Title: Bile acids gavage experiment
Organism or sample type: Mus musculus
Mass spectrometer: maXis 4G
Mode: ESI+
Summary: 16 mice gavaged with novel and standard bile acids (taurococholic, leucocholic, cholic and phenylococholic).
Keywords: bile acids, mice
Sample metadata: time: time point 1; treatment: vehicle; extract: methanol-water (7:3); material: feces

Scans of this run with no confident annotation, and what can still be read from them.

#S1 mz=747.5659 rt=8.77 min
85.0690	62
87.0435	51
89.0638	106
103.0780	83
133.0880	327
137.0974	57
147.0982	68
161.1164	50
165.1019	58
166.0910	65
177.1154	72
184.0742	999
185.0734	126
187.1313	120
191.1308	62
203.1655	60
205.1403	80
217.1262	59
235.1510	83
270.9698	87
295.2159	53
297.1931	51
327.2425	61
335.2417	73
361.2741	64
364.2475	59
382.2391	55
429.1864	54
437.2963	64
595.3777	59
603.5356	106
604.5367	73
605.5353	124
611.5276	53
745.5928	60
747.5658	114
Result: Low-mass fragments fit 137.0974 C9H13O+, 87.0435 C4H7O2+. Formula: undetermined. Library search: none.

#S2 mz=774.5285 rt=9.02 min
87.0530	53
89.0687	99
103.0814	98
120.0876	68
120.9708	92
131.0888	62
133.0901	284
145.1243	87
147.1021	58	C7H15O3+
153.0954	54
163.1147	52
164.0125	62
167.1060	51	C10H15O2+
177.1142	162
184.0759	999	C12H10NO+
185.0765	117
186.1331	79
191.1312	83
205.1418	59
209.1302	53	C9H22O3P+
213.1096	105
289.1897	56
307.3004	74	C21H39O+
308.2989	58
335.2564	61	C21H35O3+
375.3254	51	C25H43O2+
385.2707	228	C18H42O6P+
389.2128	63	C26H29O3+
428.2697	54
437.9384	69
548.8521	51
633.5123	67	C39H69O6+
666.4719	51
731.4985	75
733.5035	61	C39H74O10P+ (C2H3N lost)
740.5532	52
Result: Best ion formula, uncertain: C41H77NO10P+. This scan alone may not settle the call. Estimated probability 0.69.

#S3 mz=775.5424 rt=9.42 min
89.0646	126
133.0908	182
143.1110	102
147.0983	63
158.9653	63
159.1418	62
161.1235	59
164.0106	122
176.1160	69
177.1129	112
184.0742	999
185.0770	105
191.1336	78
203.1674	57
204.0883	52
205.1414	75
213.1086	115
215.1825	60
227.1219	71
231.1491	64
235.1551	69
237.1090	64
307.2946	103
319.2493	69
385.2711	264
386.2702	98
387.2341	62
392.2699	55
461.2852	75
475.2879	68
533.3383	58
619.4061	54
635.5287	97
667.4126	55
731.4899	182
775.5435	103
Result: Best ion formula, uncertain: C45H77NO7P+.
